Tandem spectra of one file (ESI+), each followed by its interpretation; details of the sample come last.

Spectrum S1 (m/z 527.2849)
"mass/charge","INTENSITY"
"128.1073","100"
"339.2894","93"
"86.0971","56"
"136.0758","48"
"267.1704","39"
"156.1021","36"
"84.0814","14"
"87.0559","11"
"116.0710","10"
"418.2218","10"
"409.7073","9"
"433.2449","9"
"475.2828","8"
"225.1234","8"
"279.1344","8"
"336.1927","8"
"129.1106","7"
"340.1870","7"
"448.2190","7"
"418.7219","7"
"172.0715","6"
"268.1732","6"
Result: Small ions: 116.0710 C5H10NO2+, 87.0559 C3H7N2O+, 86.0971 C5H12N+, 84.0814 C5H10N+. Possible markers: 86.0971 (leucine or isoleucine immonium). No formula scored well. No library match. RT 10.9 min.

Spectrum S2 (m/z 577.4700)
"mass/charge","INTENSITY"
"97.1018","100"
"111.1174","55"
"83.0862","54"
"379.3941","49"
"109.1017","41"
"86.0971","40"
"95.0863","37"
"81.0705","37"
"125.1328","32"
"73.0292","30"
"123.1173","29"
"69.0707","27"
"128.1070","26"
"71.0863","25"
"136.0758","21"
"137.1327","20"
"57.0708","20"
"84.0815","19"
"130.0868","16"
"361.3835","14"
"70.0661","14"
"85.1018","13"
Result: Small ions: 137.1327 C10H17+, 130.0868 C6H12NO2+, 125.1328 C9H17+, 123.1173 C9H15+, 111.1174 C8H15+, 109.1017 C8H13+, 97.1018 C7H13+, 95.0863 C7H11+, 86.0971 C5H12N+, 85.1018 C6H13+, 84.0815 C5H10N+, 83.0862 C6H11+, 81.0705 C6H9+, 73.0292 C3H5O2+, 71.0863 C5H11+, 70.0661 C4H8N+, 69.0707 C5H9+, 57.0708 C4H9+. Possible markers: 84.0815 (lysine or pipecolate immonium). Tentative formulas, best first: C33H61N4O4+, score 0.10. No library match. RT 10.9 min.

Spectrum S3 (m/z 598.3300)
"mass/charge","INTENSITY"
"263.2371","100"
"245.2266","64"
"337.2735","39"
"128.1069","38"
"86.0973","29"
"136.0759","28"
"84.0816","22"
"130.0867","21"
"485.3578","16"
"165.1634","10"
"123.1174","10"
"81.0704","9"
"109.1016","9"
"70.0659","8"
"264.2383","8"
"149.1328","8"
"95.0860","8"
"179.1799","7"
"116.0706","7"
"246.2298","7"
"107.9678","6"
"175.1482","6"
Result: Small ions: 149.1328 C11H17+, 123.1174 C9H15+, 116.0706 C5H10NO2+, 109.1016 C8H13+, 95.0860 C7H11+, 86.0973 C5H12N+, 84.0816 C5H10N+, 81.0704 C6H9+, 70.0659 C4H8N+. Possible markers: 86.0973 (leucine or isoleucine immonium), 84.0816 (lysine or pipecolate immonium). No formula scored well. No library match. RT 10.9 min.

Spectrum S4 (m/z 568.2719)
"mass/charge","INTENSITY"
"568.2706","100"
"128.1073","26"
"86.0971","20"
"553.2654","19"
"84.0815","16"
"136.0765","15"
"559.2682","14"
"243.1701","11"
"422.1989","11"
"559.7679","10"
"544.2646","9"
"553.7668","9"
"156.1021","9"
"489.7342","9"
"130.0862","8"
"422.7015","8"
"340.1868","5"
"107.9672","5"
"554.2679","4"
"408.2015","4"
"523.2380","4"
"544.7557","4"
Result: Small ions: 136.0765 C8H10NO+, 86.0971 C5H12N+, 84.0815 C5H10N+. Possible markers: 136.0765 (tyrosine immonium), 86.0971 (leucine or isoleucine immonium), 84.0815 (lysine or pipecolate immonium). No formula scored well. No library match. RT 11.0 min.

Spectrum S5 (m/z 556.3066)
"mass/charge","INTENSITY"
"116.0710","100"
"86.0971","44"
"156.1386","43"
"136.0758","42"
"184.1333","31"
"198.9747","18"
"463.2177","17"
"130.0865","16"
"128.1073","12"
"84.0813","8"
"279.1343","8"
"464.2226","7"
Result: Small ions: 116.0710 C5H10NO2+, 86.0971 C5H12N+, 84.0813 C5H10N+. Possible markers: 86.0971 (leucine or isoleucine immonium). No formula scored well. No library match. RT 11.0 min.

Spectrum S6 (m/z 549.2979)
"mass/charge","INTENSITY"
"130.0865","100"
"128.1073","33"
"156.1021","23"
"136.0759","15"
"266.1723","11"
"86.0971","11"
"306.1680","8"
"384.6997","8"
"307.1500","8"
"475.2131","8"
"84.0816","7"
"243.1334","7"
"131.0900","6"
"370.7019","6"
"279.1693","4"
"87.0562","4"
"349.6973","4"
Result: Small ions: 86.0971 C5H12N+, 84.0816 C5H10N+. No formula scored well. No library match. RT 11.0 min.

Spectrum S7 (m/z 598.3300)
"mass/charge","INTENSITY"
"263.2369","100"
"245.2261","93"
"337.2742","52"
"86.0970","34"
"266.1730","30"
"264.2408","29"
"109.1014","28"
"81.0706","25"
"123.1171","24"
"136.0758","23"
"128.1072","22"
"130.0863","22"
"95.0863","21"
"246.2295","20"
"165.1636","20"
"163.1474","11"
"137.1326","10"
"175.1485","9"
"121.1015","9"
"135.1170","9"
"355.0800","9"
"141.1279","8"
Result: Small ions: 137.1326 C10H17+, 135.1170 C10H15+, 123.1171 C9H15+, 121.1015 C9H13+, 109.1014 C8H13+, 95.0863 C7H11+, 86.0970 C5H12N+, 81.0706 C6H9+. Possible markers: 86.0970 (leucine or isoleucine immonium). No formula scored well. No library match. RT 11.1 min.

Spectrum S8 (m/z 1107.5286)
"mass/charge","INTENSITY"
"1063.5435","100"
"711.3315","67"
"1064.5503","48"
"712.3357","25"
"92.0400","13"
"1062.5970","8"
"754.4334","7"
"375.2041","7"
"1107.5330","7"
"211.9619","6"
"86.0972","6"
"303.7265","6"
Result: Neutral losses: CO2 to 1063.5435. Small ions: 86.0972 C5H12N+. No formula scored well. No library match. RT 11.1 min.

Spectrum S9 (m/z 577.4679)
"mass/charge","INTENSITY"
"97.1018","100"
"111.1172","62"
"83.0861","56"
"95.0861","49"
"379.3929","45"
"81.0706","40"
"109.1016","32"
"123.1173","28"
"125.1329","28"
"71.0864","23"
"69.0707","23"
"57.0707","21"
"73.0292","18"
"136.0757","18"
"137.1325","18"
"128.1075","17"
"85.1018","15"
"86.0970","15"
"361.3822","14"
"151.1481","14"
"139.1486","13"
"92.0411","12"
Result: Small ions: 151.1481 C11H19+, 139.1486 C10H19+, 137.1325 C10H17+, 125.1329 C9H17+, 123.1173 C9H15+, 111.1172 C8H15+, 109.1016 C8H13+, 97.1018 C7H13+, 95.0861 C7H11+, 86.0970 C5H12N+, 85.1018 C6H13+, 83.0861 C6H11+, 81.0706 C6H9+, 73.0292 C3H5O2+, 71.0864 C5H11+, 69.0707 C5H9+, 57.0707 C4H9+. No formula scored well. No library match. RT 11.1 min.

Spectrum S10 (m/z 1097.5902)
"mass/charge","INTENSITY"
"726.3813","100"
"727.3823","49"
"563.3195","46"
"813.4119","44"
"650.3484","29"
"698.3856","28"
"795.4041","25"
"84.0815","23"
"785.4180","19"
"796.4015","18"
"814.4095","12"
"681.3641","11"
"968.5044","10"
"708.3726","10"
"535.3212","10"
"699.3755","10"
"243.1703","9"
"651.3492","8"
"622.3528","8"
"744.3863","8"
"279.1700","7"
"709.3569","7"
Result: Small ions: 84.0815 C5H10N+. Possible markers: 84.0815 (lysine or pipecolate immonium). No formula scored well. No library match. RT 11.2 min.

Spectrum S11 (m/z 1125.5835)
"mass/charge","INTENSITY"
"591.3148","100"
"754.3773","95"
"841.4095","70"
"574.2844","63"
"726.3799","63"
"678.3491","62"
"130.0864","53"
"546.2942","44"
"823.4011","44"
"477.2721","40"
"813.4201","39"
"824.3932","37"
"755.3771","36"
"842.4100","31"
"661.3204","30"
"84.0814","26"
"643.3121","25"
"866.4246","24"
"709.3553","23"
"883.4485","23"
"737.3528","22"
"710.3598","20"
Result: Small ions: 84.0814 C5H10N+. Possible markers: 84.0814 (lysine or pipecolate immonium). No formula scored well. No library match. RT 11.2 min.

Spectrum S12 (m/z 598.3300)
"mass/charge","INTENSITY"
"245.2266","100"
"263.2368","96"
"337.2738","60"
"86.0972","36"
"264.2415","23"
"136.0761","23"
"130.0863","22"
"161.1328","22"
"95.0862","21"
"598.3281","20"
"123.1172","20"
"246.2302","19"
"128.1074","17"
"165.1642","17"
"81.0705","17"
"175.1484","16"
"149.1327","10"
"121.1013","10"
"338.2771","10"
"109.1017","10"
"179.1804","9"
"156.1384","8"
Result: Small ions: 165.1642 C12H21+, 161.1328 C12H17+, 149.1327 C11H17+, 123.1172 C9H15+, 121.1013 C9H13+, 109.1017 C8H13+, 95.0862 C7H11+, 86.0972 C5H12N+, 81.0705 C6H9+. Possible markers: 86.0972 (leucine or isoleucine immonium). No formula scored well. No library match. RT 11.2 min.

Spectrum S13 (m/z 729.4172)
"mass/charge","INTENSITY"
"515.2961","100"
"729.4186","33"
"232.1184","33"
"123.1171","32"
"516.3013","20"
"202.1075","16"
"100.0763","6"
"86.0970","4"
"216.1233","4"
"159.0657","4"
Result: Small ions: 123.1171 C9H15+, 100.0763 C5H10NO+. Tentative formulas, best first: C36H61N2O13+, score 0.08. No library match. RT 11.2 min.

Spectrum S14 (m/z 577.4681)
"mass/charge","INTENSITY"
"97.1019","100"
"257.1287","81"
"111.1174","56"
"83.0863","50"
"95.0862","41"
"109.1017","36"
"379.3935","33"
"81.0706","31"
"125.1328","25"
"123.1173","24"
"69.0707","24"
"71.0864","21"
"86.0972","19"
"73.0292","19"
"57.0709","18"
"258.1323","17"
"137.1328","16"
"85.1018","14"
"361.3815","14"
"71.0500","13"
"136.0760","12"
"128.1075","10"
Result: Small ions: 137.1328 C10H17+, 125.1328 C9H17+, 123.1173 C9H15+, 111.1174 C8H15+, 109.1017 C8H13+, 97.1019 C7H13+, 95.0862 C7H11+, 86.0972 C5H12N+, 85.1018 C6H13+, 83.0863 C6H11+, 81.0706 C6H9+, 73.0292 C3H5O2+, 71.0864 C5H11+, 71.0500 C4H7O+, 69.0707 C5H9+, 57.0709 C4H9+. Possible markers: 86.0972 (leucine or isoleucine immonium). No formula scored well. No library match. RT 11.3 min.

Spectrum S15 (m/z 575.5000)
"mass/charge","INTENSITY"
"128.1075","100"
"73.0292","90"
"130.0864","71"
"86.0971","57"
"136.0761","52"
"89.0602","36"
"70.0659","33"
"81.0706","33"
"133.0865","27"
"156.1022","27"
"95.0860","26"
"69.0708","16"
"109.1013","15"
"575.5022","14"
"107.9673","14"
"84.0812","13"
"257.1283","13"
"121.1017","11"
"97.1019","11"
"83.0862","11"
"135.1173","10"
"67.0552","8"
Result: Small ions: 135.1173 C10H15+, 133.0865 C6H13O3+, 121.1017 C9H13+, 109.1013 C8H13+, 97.1019 C7H13+, 95.0860 C7H11+, 89.0602 C4H9O2+, 86.0971 C5H12N+, 84.0812 C5H10N+, 83.0862 C6H11+, 81.0706 C6H9+, 73.0292 C3H5O2+, 70.0659 C4H8N+, 69.0708 C5H9+, 67.0552 C5H7+. Possible markers: 133.0865 (polyethylene glycol unit), 89.0602 (polyethylene glycol unit), 86.0971 (leucine or isoleucine immonium). No formula scored well. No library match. RT 11.3 min.

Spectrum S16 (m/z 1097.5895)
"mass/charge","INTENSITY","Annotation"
"726.3829","100",""
"563.3188","74",""
"813.4125","58",""
"650.3522","44",""
"698.3877","37",""
"727.3851","34",""
"785.4174","28",""
"535.3246","26",""
"814.4154","23",""
"130.0866","22","C6H12NO2+"
"622.3594","20",""
"795.4103","19",""
"564.3161","17",""
"392.2537","16",""
"279.1695","16","C11H19N8O+"
"855.4653","15",""
"699.3888","14",""
"708.3715","13",""
"293.1497","11",""
"448.2197","11",""
"786.4182","11",""
"709.3654","10",""
Result: Ion C53H81N10O15+, likely [M+H]+ of C53H80N10O15; structure open. This scan alone may not settle the call. Estimated probability 0.72. RT 11.3 min.

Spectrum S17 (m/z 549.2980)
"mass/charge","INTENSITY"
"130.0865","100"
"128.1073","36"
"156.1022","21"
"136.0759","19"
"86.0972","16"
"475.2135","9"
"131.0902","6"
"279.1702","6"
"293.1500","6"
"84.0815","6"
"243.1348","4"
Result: Small ions: 86.0972 C5H12N+, 84.0815 C5H10N+. No formula scored well. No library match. RT 11.3 min.

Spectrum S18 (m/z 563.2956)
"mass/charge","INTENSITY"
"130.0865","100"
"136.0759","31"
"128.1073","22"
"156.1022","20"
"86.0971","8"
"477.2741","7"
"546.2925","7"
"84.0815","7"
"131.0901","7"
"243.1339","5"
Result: Small ions: 86.0971 C5H12N+, 84.0815 C5H10N+. No formula scored well. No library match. RT 11.3 min.

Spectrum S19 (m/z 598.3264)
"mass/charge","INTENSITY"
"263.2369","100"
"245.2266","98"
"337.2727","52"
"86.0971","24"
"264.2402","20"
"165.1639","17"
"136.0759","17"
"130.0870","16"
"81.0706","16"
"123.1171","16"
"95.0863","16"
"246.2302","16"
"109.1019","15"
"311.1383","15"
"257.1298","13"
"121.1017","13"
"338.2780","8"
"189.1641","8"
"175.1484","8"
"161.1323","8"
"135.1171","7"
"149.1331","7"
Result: Small ions: 165.1639 C12H21+, 149.1331 C11H17+, 135.1171 C10H15+, 130.0870 C6H12NO2+, 123.1171 C9H15+, 121.1017 C9H13+, 109.1019 C8H13+, 95.0863 C7H11+, 86.0971 C5H12N+, 81.0706 C6H9+. Possible markers: 86.0971 (leucine or isoleucine immonium). No formula scored well. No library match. RT 11.3 min.

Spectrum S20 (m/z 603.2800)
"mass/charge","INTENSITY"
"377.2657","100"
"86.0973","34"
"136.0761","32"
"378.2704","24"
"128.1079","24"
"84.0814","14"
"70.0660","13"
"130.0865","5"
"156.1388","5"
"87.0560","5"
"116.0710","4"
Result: Small ions: 128.1079 C7H14NO+, 86.0973 C5H12N+, 84.0814 C5H10N+, 70.0660 C4H8N+. Possible markers: 86.0973 (leucine or isoleucine immonium). No formula scored well. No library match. RT 11.3 min.

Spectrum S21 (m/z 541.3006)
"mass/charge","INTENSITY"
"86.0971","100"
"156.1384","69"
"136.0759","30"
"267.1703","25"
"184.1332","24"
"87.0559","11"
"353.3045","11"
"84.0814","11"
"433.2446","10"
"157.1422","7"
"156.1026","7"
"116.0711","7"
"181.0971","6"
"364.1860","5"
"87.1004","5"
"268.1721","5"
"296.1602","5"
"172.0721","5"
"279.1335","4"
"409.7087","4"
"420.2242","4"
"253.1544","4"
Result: Small ions: 156.1026 C8H14NO2+, 116.0711 C5H10NO2+, 87.0559 C3H7N2O+, 86.0971 C5H12N+, 84.0814 C5H10N+. Possible markers: 86.0971 (leucine or isoleucine immonium). No formula scored well. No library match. RT 11.4 min.

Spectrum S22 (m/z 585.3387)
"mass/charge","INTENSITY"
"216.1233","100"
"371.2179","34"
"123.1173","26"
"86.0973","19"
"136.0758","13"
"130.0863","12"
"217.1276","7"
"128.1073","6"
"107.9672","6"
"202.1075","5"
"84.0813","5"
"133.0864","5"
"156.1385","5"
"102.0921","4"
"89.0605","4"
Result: Small ions: 123.1173 C9H15+, 86.0973 C5H12N+. Possible markers: 86.0973 (leucine or isoleucine immonium). Tentative formulas, best first: C29H49N2O10+, score 0.28. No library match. RT 11.4 min.

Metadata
Organism: Nostoc punctiforme
Acquired on: Q Exactive
Preparation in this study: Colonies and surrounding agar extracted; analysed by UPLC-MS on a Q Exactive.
Extract: colony and surrounding agar
Strain: ATCC 29133 (PCC 73102)
Genotype: wild type
Title: Nostoc punctiforme ATCC 29133
